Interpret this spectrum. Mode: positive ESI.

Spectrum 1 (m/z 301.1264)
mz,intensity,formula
301.1262,999,precursor
214.0584,239,C9H9N3NaO2+ (C4H9NO lost)
102.0925,28,C5H12NO+
136.0631,13,
215.0654,10,
89.0610,10,
133.0869,10,
100.0770,9,
231.0625,8,
245.8583,7,
150.1120,7,
Annotation: C13H18N4NaO3+; most likely C13H18N4O3 as [M+Na]+. No structure assigned. This ion alone may not settle the call. (p = 0.82). Retention 68 s.

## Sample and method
Source: Homo sapiens
MS platform: Q Exactive
Preparation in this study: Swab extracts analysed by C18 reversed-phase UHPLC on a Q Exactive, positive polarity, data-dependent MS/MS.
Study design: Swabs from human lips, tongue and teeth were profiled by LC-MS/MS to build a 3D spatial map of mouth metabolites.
Method: C18 RP-UHPLC, Q Exactive, positive mode
Material: mouth swab
Dataset: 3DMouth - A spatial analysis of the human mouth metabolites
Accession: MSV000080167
